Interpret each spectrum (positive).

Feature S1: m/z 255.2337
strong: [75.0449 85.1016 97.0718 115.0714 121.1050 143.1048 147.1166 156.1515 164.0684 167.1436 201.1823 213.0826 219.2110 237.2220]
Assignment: Likely formula C16H30O2 ([M+H]+, ion C16H31O2+). Elutes at 7.4 min.

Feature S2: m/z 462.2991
strong: [290.2845 [C20H36N+] 462.2994 [C23H45NO6P+ (precursor)]]
medium: [137.0456 149.0959 [C10H13O+] 308.2962 [C20H38NO+] 325.2759 [C20H37O3+] 415.2699 444.2874 [C23H43NO5P+ (H2O lost)]]
weak: [119.0863 [C9H11+] 155.0108 [C3H8O5P+] 198.0532 [C5H13NO5P+] 291.2873 443.3470 460.3239]
Assignment: A weak lead: LPE O-18:3, C23H44NO6P, [M+H]+. A better scan would help confirm this. Confidence 0.54. Elutes at 7.4 min.

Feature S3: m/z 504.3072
strong: [104.1066 [C5H14NO+] 184.0721 363.2914 [C23H39O3+] 364.2961]
medium: [93.0708 [C7H9+] 124.9993 [C2H6O4P+] 195.0013 337.2766 361.2722 [C23H37O3+] 365.2998 501.3618 502.2913 504.3130 [C25H47NO7P+ (precursor)]]
weak: [155.0107 [C3H8O5P+]]
Assignment: Ion formula probably C25H47NO7P+. Class: Glycerophospholipids. Confidence 0.75. Elutes at 7.4 min.

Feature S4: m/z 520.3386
strong: [104.1054 184.0731 [C5H15NO4P+] 518.3207 520.3404 [C26H51NO7P+ (precursor)]]
medium: [125.0012 [C2H6O4P+] 146.9843 [C4H4O4P+] 185.0843 313.2762 [C19H37O3+] 339.2937 459.2465 517.3901 518.3900]
weak: [86.0960 [C5H12N+] 518.2630]
Assignment: Likely formula C26H50NO7P ([M+H]+, ion C26H51NO7P+). Class: Glycerophospholipids. Confidence 0.77. Elutes at 7.4 min.

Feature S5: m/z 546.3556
strong: [184.0744 [C5H15NO4P+] 546.3559 [C28H53NO7P+ (precursor)]]
medium: [125.0002 [C2H6O4P+]]
weak: [86.0963 185.0770 544.3428]
Assignment: Probably LPC 20:3, C28H52NO7P, as [M+H]+. Confidence 0.72. Elutes at 7.5 min.

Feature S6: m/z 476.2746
strong: [433.2326 [C19H39NaO7P+ (C2H5N lost)] 476.2760 [C21H44NNaO7P+ (precursor)]]
medium: [195.0065 308.2975 [C20H38NO+] 313.2752 [C19H37O3+] 314.2810 337.2747 353.2677 [C19H38NaO4+] 415.2267 434.2398 449.2040 467.2066 473.2714]
weak: [325.2761 [C20H37O3+]]
Assignment: Probably LPE 16:0, C21H44NO7P, as [M+Na]+. Confidence 0.76. Elutes at 7.5 min.

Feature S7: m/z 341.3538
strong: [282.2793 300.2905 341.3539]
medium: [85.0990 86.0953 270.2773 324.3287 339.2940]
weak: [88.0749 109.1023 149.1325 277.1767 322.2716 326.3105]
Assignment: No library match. Formula: undetermined. Precursor loses NH3 to 324.3287, C3H9N to 282.2793. By mass alone: 109.1023 C8H13+, 88.0749 C4H10NO+, 86.0953 C5H12N+. Commonly read as 86.0953 (leucine or isoleucine immonium), though other structures fit. Elutes at 7.5 min.

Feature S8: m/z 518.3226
strong: [104.1068 [C5H14NO+] 459.2490 [C21H41NaO7P+ (C3H9N lost)] 518.3221 [C24H50NNaO7P+ (precursor)]]
medium: [146.9825 [C2H5NaO4P+] 313.2743 [C19H37O3+] 460.2524 515.3143 515.8166]
weak: [86.0947 184.0741 415.2235 461.2567 478.3336 516.3252]
Assignment: A weak lead: LPC 16:0, C24H50NO7P, [M+Na]+. Confidence 0.68. Elutes at 7.5 min.

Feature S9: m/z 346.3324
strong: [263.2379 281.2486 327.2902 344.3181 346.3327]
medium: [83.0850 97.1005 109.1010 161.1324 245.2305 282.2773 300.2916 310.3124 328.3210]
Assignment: The ion is C20H44NO3+. A better scan would help confirm this. Elutes at 7.5 min.

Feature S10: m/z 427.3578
strong: [161.1328 [C12H17+] 175.1494 [C13H19+] 189.1648 [C14H21+] 193.1601 [C13H21O+] 201.1675 205.1593 [C14H21O+] 219.1754 [C15H23O+] 233.1926 326.2666 409.3479 [C29H45O+ (H2O lost)] 425.3376 427.3587 [C29H47O2+ (precursor)]]
medium: [207.1748 [C14H23O+] 221.1891 [C15H25O+]]
Assignment: Likely formula C29H46O2 ([M+H]+, ion C29H47O2+). Class: Prenol lipids. Confidence 0.83. Elutes at 7.6 min.

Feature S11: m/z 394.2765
strong: [81.0684 121.1023 [C9H13+] 122.0275 [C3H8NO2S+] 135.1174 [C10H15+] 149.1337 [C11H17+] 273.2573 [C20H33+] 394.2711]
medium: [95.0864 [C7H11+] 107.0850 [C8H11+] 109.1009 [C8H13+] 123.1160 [C9H15+] 137.1335 [C10H17+] 177.1650 [C13H21+] 191.1762]
Assignment: The ion is C23H40NO2S+. Class: Prenol lipids. Confidence 1.00. Elutes at 7.6 min.

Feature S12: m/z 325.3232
strong: [295.3123 [C19H39N2+ (CH2O lost)] 323.3042 325.3223 [C20H41N2O+ (precursor)]]
medium: [93.0703 [C7H9+] 107.0830 264.2699 [C18H34N+ (C2H7NO lost)] 279.2852 281.2521 282.2789 [C18H36NO+ (C2H5N lost)] 283.2859 296.3163 305.2950 308.2960 [C20H38NO+ (NH3 lost)] 310.3064]
Assignment: Ion formula probably C20H41N2O+. A better scan would help confirm this. Confidence 0.62. Elutes at 7.6 min.

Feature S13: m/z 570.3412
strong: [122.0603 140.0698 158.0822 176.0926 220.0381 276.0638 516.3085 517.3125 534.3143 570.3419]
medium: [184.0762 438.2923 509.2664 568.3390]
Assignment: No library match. Formula: undetermined. Precursor loses 3 H2O to 516.3085. Elutes at 7.6 min.

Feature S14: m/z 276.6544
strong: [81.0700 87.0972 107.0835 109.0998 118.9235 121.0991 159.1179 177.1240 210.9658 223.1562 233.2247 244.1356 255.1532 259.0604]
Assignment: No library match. Formula: undetermined. Elutes at 7.6 min.

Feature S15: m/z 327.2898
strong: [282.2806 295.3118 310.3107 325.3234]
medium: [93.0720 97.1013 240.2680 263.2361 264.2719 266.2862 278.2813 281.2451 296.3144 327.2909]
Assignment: Ion formula probably C20H39O3+. A better scan would help confirm this. Some main peaks are unassigned, so the spectrum may be mixed. Elutes at 7.7 min.

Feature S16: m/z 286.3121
strong: [268.3005 [C18H38N+ (H2O lost)] 269.3032 286.3127 [C18H40NO+ (precursor)]]
medium: [97.1031 112.9908 140.0501 167.0451 270.3098 280.0811]
weak: [111.1213 154.9481 196.9286 210.9492 255.1358]
Assignment: A weak lead: SPB 18:0;O, C18H39NO, [M+H]+. Confidence 0.52. Elutes at 7.7 min.

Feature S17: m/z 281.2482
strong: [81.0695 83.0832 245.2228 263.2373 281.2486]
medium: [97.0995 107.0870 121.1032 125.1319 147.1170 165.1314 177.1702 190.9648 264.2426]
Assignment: The ion is C18H33O2+. Elutes at 7.7 min.

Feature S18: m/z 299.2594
strong: [81.0689 [C6H9+] 83.0852 [C6H11+] 95.0848 [C7H11+] 97.1005 [C7H13+] 109.0999 111.1167 [C8H15+] 147.1173 [C11H15+] 245.2273 [C18H29+ (3 H2O lost)] 263.2372 [C18H31O+ (2 H2O lost)] 280.3003 281.2481 [C18H33O2+ (H2O lost)] 282.2515]
medium: [163.1496 [C12H19+] 299.2588 [C18H35O3+ (precursor)]]
Assignment: The ion is C18H35O3+. Confidence 1.00. Elutes at 7.7 min.

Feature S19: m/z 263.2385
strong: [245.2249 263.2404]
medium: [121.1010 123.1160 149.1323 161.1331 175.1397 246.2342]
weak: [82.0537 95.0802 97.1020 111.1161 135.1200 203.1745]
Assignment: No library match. Formula candidates: C18H31O+, score 0.93. If C18H31O+: fragment formulas: 245.2249 C18H29+, 161.1331 C12H17+, 149.1323 C11H17+, 123.1160 C9H15+, 121.1010 C9H13+, 111.1161 C8H15+, 97.1020 C7H13+. Elutes at 7.7 min.

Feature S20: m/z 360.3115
strong: [264.2687 [C18H34N+ (C2H8O4 lost)] 265.2520 [C18H33O+ (C2H9NO3 lost)] 282.2809 [C18H36NO+ (C2H6O3 lost)] 324.2915 [C20H38NO2+ (2 H2O lost)] 342.3015 [C20H40NO3+ (H2O lost)] 343.3033 360.3114 [C20H42NO4+ (precursor)]]
medium: [102.0552 [C4H8NO2+] 201.1444 252.2712 [C17H34N+] 294.2813 [C19H36NO+ (CH6O3 lost)] 300.2914 [C18H38NO2+ (C2H4O2 lost)] 358.2706 358.3315]
Assignment: A weak lead: Cer 20:0;O3, C20H41NO4, [M+H]+. Confidence 0.62. Elutes at 7.8 min.

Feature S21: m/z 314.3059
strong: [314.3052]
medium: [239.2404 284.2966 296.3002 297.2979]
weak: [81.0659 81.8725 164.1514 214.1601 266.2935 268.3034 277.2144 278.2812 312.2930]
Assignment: The ion is C19H40NO2+. Elutes at 7.8 min.

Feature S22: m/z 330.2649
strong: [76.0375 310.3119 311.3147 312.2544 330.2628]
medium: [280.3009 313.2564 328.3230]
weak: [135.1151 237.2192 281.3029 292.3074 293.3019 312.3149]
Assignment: Ion formula probably C18H36NO4+. A better scan would help confirm this. Some main peaks are unassigned, so the spectrum may be mixed. Elutes at 7.8 min.

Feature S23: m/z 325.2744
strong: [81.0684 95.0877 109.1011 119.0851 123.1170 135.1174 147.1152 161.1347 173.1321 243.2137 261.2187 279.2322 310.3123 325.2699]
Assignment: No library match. Formula: undetermined. Precursor loses C2H6O to 279.2322. By mass alone: 135.1174 C10H15+, 123.1170 C9H15+, 109.1011 C8H13+. Elutes at 7.9 min.

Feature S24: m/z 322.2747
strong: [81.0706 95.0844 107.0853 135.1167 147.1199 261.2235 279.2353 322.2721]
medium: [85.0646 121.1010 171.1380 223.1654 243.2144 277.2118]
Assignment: The ion is C20H36NO2+. Elutes at 7.9 min.

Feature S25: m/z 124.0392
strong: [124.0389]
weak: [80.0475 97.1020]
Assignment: The ion is C6H6NO2+. A better scan would help confirm this. Elutes at 7.9 min.

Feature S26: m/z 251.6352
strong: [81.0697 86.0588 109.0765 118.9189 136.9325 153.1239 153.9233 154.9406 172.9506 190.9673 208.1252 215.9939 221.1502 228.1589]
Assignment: Likely inorganic or metal-containing ion. A better scan would help confirm this. Confidence 0.78. Elutes at 7.9 min.

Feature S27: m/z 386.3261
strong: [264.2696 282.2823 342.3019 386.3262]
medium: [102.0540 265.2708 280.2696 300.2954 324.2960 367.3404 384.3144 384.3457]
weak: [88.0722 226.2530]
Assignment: Ion formula probably C22H44NO4+. Elutes at 8.0 min.

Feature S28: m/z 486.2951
strong: [313.2735 [C19H37O3+] 443.2566 [C21H41NaO6P+ (C2H5N lost)] 484.3412 486.2935 [C23H46NNaO6P+ (precursor)]]
medium: [155.0095 176.9927 [C3H7NaO5P+] 224.0941 314.2473 314.2824 449.2696 465.3221 483.3033 483.3228 484.4218]
Assignment: A weak lead: LPE O-18:2, C23H46NO6P, [M+Na]+. A better scan would help confirm this. Confidence 0.60. Elutes at 8.0 min.

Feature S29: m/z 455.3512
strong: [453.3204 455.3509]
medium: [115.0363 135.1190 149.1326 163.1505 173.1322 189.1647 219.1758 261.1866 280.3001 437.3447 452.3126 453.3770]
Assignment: Ion formula probably C30H47O3+. Some main peaks are unassigned, so the spectrum may be mixed. Elutes at 8.0 min.

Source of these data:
Species: Mus musculus
Mass spectrometer: maXis
Material: feces
Antibiotics: none
Genotype: Cd8a knockout
Extract: ethanol-water (9:1)
Treatment: normal chow diet
Strain: C57Bl/6
Time: 6 months
Health: NASH, CD8KO
Method: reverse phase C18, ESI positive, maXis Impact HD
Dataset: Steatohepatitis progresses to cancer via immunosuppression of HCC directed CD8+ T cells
